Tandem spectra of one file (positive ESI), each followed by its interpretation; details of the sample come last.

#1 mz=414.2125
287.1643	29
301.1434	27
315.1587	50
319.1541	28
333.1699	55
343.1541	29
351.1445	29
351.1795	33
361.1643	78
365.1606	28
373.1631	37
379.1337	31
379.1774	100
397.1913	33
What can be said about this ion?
Ion C20H32NO8+, likely [M+NH4]+ of C20H28O8; structure open. Confidence 0.95. RT 378 s.
Peaks: 287.1643 = C18H23O3+; 301.1434 = C18H21O4+; 315.1587 = C19H23O4+ (CH9NO4 lost); 319.1541 = C18H23O5+ (C2H9NO3 lost); 333.1699 = C19H25O5+ (CH7NO3 lost); 343.1541 = C20H23O5+ (H9NO3 lost); 351.1445 = C18H23O7+ (C2H9NO lost); 351.1795 = C19H27O6+ (CH5NO2 lost); 361.1643 = C20H25O6+ (2 H2O + NH3 lost); 365.1606 = C19H25O7+ (CH7NO lost)

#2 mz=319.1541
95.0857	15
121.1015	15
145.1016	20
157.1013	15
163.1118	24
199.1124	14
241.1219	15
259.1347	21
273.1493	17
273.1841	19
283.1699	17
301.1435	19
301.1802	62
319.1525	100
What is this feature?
The ion is C18H23O5+. Confidence 0.98. RT 504 s.
Peaks: 95.0857 = C7H11+; 121.1015 = C9H13+; 145.1016 = C11H13+; 157.1013 = C12H13+; 163.1118 = C11H15O+; 199.1124 = C14H15O+; 241.1219 = C16H17O2+ (C2H6O3 lost); 273.1493 = C17H21O3+ (CH2O2 lost); 301.1435 = C18H21O4+ (H2O lost); 319.1525 = C18H23O5+ precursor

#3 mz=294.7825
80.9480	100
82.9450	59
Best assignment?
Likely inorganic or metal-containing ion. Confidence 0.80. RT 41 s.

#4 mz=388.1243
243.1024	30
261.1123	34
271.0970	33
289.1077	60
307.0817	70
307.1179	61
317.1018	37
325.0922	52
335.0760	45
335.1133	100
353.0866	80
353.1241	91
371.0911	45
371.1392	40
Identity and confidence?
The ion is C16H22NO10+. Confidence 0.99. RT 162 s.
Peaks: 243.1024 = C15H15O3+; 261.1123 = C15H17O4+; 307.0817 = C15H15O7+ (CH7NO3 lost); 325.0922 = C15H17O8+ (CH5NO2 lost); 335.0760 = C16H15O8+ (2 H2O + NH3 lost); 353.0866 = C16H17O9+ (H2O + NH3 lost)

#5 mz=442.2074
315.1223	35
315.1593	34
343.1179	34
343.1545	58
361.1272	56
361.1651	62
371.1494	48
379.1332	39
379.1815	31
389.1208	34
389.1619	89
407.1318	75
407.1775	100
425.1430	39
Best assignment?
Ion C21H32NO9+, likely [M+NH4]+ of C21H28O9; structure open. RT 312 s.

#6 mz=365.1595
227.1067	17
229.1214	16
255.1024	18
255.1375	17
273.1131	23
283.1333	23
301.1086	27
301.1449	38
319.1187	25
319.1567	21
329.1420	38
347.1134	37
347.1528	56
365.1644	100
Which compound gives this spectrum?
Mass differences fit C2H6O to 319.1187. No formula scored well. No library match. RT 265 s.

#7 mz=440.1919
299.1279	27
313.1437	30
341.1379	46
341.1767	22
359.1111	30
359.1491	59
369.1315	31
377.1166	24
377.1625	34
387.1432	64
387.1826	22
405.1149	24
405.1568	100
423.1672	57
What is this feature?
Ion C21H30NO9+, likely [M+NH4]+ of C21H26O9; structure open. Confidence 0.92. RT 291 s.
Peaks: 299.1279 = C18H19O4+; 313.1437 = C19H21O4+; 341.1379 = C20H21O5+ (CH9NO4 lost); 359.1491 = C20H23O6+ (CH7NO3 lost); 387.1432 = C21H23O7+ (2 H2O + NH3 lost)

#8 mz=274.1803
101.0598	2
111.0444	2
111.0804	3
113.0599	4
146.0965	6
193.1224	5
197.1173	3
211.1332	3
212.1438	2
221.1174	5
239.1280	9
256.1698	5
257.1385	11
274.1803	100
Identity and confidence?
Ion formula probably C17H24NO2+. The call may need more than this one scan. Confidence 0.61. RT 309 s.
Peaks: 101.0598 = C5H9O2+; 111.0444 = C6H7O2+; 111.0804 = C7H11O+; 113.0599 = C6H9O2+; 146.0965 = C10H12N+; 193.1224 = C12H17O2+ (C5H7N lost); 212.1438 = C15H18N+ (C2H6O2 lost); 256.1698 = C17H22NO+ (H2O lost); 274.1803 = C17H24NO2+ precursor

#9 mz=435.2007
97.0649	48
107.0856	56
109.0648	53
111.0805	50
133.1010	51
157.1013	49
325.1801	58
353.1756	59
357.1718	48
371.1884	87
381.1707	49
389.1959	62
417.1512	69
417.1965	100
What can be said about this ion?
Ion C23H31O8+, likely [M+H]+ of C23H30O8; structure open. Confidence 0.80. RT 387 s.
Peaks: 97.0649 = C6H9O+; 107.0856 = C8H11+; 109.0648 = C7H9O+; 111.0805 = C7H11O+; 133.1010 = C10H13+; 157.1013 = C12H13+; 325.1801 = C21H25O3+; 353.1756 = C22H25O4+ (CH6O4 lost); 381.1707 = C23H25O5+ (3 H2O lost); 389.1959 = C22H29O6+ (CH2O2 lost)

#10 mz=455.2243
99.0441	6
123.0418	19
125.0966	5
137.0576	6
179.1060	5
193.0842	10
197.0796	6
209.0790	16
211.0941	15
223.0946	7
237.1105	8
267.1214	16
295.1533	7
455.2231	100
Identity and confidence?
Ion C21H36NaO9+, likely [M+Na]+ of C21H36O9; structure open. This scan alone may not settle the call. Confidence 0.82. RT 473 s.
Peaks: 99.0441 = C5H7O2+; 123.0418 = C5H8NaO2+; 125.0966 = C8H13O+; 137.0576 = C6H10NaO2+; 179.1060 = C11H15O2+; 193.0842 = C9H14NaO3+; 209.0790 = C9H14NaO4+; 211.0941 = C9H16NaO4+; 223.0946 = C10H16NaO4+; 237.1105 = C11H18NaO4+; 267.1214 = C12H20NaO5+; 295.1533 = C16H23O5+; 455.2231 = C21H36NaO9+ precursor

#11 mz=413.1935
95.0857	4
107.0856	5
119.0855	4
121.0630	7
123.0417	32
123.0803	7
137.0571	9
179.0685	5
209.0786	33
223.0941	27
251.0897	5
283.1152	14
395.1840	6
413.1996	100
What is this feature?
Mass differences fit H2O to 395.1840. Tentative formulas, best first: C22H30NaO6+ (92% of fragment height). If right, neutral C22H30O6, [M+Na]+. If C22H30NaO6+: peaks explained: 395.1840 C22H28NaO5+, 283.1152 C12H20NaO6+, 251.0897 C11H16NaO5+, 223.0941 C10H16NaO4+, 209.0786 C9H14NaO4+, 179.0685 C8H12NaO3+, 137.0571 C6H10NaO2+, 123.0417 C5H8NaO2+, 121.0630 C6H10NaO+, 119.0855 C9H11+, 107.0856 C8H11+, 95.0857 C7H11+. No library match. RT 445 s.

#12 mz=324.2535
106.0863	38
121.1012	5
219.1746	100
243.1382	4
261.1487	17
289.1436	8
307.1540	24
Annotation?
Tentatively 4-[[bis(2-hydroxyethyl)amino]methyl]-2,6-ditert-butylphenol, CC(C)(C)c1cc(CN(CCO)CCO)cc(C(C)(C)C)c1O or a related isomer (C19H33NO3, [M+H]+). Confidence 0.51. RT 411 s.
Peaks: 106.0863 = C4H12NO2+; 121.1012 = C9H13+; 219.1746 = C15H23O+
Structure candidates for C19H33NO3 [M+H]+, most likely first: 4-[[bis(2-hydroxyethyl)amino]methyl]-2,6-ditert-butylphenol, CC(C)(C)c1cc(CN(CCO)CCO)cc(C(C)(C)C)c1O (0.23); not listed (0.77)

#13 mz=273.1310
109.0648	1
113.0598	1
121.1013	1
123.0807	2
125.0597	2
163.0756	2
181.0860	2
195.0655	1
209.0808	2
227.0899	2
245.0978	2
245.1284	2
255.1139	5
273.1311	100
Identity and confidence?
Ion C11H22NaO6+, likely [M+Na]+ of C11H22O6; structure open. This ion alone may not settle the call. Confidence 0.88. RT 214 s.
Peaks: 109.0648 = C7H9O+; 113.0598 = C6H9O2+; 121.1013 = C9H13+; 125.0597 = C7H9O2+; 163.0756 = C10H11O2+; 181.0860 = C10H13O3+ (CH9NaO3 lost); 227.0899 = C9H16NaO5+ (C2H6O lost); 273.1311 = C11H22NaO6+ precursor

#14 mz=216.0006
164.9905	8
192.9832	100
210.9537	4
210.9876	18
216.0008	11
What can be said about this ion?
Likely inorganic or metal-containing ion. Confidence 0.80. RT 34 s.

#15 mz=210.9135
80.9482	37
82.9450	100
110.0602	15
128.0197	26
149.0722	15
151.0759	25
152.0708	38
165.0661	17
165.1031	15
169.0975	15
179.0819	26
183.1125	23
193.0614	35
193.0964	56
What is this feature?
No formula scored well. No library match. RT 44 s.

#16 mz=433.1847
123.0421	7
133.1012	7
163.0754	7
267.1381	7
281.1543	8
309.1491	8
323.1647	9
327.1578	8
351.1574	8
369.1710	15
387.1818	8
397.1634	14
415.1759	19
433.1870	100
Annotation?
Mass differences fit 2 H2O to 397.1634. Small ions: 133.1012 C10H13+. No formula scored well. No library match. RT 358 s.

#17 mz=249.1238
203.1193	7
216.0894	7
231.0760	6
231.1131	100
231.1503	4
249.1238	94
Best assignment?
Ion C13H17N2O3+, likely [M+H]+ of C13H16N2O3; structure open. Confidence 0.71. RT 181 s.
Peaks: 231.1131 = C13H15N2O2+ (H2O lost); 249.1238 = C13H17N2O3+ precursor
Structure candidates for C13H16N2O3 [M+H]+, most likely first: CC1=C(N2CC2)C(=O)C(CCO)=C(N2CC2)C1=O (0.07); Cc1c(CO)c2c(n1C)C(=O)C=C(N(C)C)C2=O (0.07); not listed (0.86)

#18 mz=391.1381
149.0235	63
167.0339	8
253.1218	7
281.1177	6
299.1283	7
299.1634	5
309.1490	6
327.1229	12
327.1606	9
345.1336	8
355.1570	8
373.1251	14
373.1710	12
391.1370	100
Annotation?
Ion formula probably C20H23O8+. This ion alone may not settle the call. Confidence 0.75. RT 300 s.
Peaks: 149.0235 = C8H5O3+; 167.0339 = C8H7O4+; 253.1218 = C17H17O2+; 281.1177 = C18H17O3+; 299.1283 = C18H19O4+ (C2H4O4 lost); 327.1229 = C19H19O5+ (CH2O2 + H2O lost); 345.1336 = C19H21O6+ (CH2O2 lost); 391.1370 = C20H23O8+ precursor

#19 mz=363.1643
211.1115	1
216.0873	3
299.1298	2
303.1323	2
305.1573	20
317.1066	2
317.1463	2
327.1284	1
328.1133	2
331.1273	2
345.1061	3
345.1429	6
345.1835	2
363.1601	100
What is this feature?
No formula scored well. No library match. RT 204 s.

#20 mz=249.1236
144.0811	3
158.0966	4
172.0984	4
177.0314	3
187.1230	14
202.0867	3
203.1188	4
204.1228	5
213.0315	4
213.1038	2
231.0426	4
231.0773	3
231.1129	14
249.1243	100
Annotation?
Ion C13H17N2O3+, likely [M+H]+ of C13H16N2O3; structure open. Confidence 0.86. RT 86 s.
Peaks: 144.0811 = C10H10N+; 158.0966 = C11H12N+ (C2H5NO3 lost); 187.1230 = C12H15N2+ (CH2O3 lost); 202.0867 = C12H12NO2+ (CH5NO lost); 203.1188 = C12H15N2O+ (CH2O2 lost); 231.1129 = C13H15N2O2+ (H2O lost); 249.1243 = C13H17N2O3+ precursor

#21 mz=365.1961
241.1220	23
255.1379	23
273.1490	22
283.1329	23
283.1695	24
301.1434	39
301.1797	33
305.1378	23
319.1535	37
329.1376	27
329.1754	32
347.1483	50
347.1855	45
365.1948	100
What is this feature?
Ion C20H29O6+, likely [M+H]+ of C20H28O6; structure open. Confidence 0.87. RT 403 s.
Peaks: 255.1379 = C17H19O2+; 273.1490 = C17H21O3+ (C3H8O3 lost); 283.1329 = C18H19O3+ (C2H10O3 lost); 283.1695 = C19H23O2+ (CH6O4 lost); 301.1434 = C18H21O4+ (C2H8O2 lost); 301.1797 = C19H25O3+ (CH2O2 + H2O lost); 305.1378 = C17H21O5+ (C3H8O lost); 319.1535 = C18H23O5+ (C2H6O lost); 329.1754 = C20H25O4+ (2 H2O lost); 347.1855 = C20H27O5+ (H2O lost); 365.1948 = C20H29O6+ precursor

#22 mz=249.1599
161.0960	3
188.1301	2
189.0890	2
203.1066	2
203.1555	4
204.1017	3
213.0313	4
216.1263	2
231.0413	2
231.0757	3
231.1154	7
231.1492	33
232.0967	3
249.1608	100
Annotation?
Ion C14H21N2O2+, likely [M+H]+ of C14H20N2O2; structure open. Confidence 0.79. RT 224 s.
Peaks: 161.0960 = C11H13O+ (C3H8N2O lost); 203.1066 = C13H15O2+ (CH6N2 lost); 204.1017 = C12H14NO2+ (C2H7N lost); 231.1492 = C14H19N2O+ (H2O lost); 249.1608 = C14H21N2O2+ precursor

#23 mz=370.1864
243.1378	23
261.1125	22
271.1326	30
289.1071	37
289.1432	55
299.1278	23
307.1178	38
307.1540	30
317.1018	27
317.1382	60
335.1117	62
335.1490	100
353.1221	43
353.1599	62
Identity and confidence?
Mass differences fit NH3 to 353.1599, H2O + NH3 to 335.1490. No formula scored well. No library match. RT 285 s.

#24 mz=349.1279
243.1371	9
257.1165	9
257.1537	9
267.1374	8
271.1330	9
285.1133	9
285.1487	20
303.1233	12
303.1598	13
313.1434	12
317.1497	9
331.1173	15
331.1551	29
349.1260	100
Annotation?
Mass differences fit H2O to 331.1173, CH2O2 to 303.1233. No formula scored well. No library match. RT 309 s.

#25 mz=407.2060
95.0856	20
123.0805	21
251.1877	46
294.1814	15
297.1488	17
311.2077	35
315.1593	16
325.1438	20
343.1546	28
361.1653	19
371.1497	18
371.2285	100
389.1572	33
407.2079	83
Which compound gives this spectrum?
Mass differences fit HCl to 371.2285, C2H6O to 361.1653. Small ions: 95.0856 C7H11+. No formula scored well. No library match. RT 357 s.

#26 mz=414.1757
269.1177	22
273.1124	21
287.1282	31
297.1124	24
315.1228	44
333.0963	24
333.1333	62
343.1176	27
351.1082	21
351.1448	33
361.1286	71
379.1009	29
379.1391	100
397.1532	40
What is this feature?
Mass differences fit H2O + NH3 to 379.1391. Tentative formulas, best first: C19H28NO9+ (78% of fragment height). If right, neutral C19H24O9, [M+NH4]+. If C19H28NO9+: peaks explained: 379.1391 C19H23O8+, 361.1286 C19H21O7+, 351.1448 C18H23O7+, 351.1082 C17H19O8+, 343.1176 C19H19O6+, 333.1333 C18H21O6+, 333.0963 C17H17O7+, 315.1228 C18H19O5+, 297.1124 C18H17O4+, 287.1282 C17H19O4+, 273.1124 C16H17O4+, 269.1177 C17H17O3+. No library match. RT 242 s.

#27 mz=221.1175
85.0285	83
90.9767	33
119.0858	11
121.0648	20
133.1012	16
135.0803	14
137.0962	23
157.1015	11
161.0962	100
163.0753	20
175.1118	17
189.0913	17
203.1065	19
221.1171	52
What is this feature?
Ion C13H17O3+, likely [M+H]+ of C13H16O3; structure open. Confidence 0.71. RT 517 s.
Peaks: 85.0285 = C4H5O2+; 119.0858 = C9H11+; 121.0648 = C8H9O+; 133.1012 = C10H13+ (C3H4O3 lost); 135.0803 = C9H11O+ (C4H6O2 lost); 137.0962 = C9H13O+ (C4H4O2 lost); 157.1015 = C12H13+ (CH2O2 + H2O lost); 161.0962 = C11H13O+ (C2H4O2 lost); 163.0753 = C10H11O2+ (C3H6O lost); 175.1118 = C12H15O+ (CH2O2 lost); 189.0913 = C12H13O2+ (CH4O lost); 203.1065 = C13H15O2+ (H2O lost); 221.1171 = C13H17O3+ precursor

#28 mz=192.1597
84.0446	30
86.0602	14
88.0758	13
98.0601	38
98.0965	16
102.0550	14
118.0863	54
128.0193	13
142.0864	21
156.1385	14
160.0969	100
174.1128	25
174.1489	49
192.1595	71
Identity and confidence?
Ion C9H22NO3+, likely [M+H]+ of C9H21NO3; structure open. Confidence 0.91. RT 54 s.
Peaks: 84.0446 = C4H6NO+; 86.0602 = C4H8NO+; 88.0758 = C4H10NO+; 98.0601 = C5H8NO+ (C4H14O2 lost); 98.0965 = C6H12N+ (C3H10O3 lost); 102.0550 = C4H8NO2+ (C5H14O lost); 118.0863 = C5H12NO2+ (C4H10O lost); 156.1385 = C9H18NO+ (2 H2O lost); 174.1489 = C9H20NO2+ (H2O lost); 192.1595 = C9H22NO3+ precursor

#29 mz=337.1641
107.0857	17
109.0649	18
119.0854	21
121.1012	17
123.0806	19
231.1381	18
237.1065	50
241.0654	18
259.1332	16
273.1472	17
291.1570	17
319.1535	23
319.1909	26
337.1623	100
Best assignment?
Mass differences fit H2O to 319.1535, CH2O2 + H2O to 273.1472. Small ions: 121.1012 C9H13+, 119.0854 C9H11+, 109.0649 C7H9O+, 107.0857 C8H11+. No formula scored well. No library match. RT 487 s.

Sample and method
Source given for the study: environmental samples
Instrument: Q Exactive
Sample: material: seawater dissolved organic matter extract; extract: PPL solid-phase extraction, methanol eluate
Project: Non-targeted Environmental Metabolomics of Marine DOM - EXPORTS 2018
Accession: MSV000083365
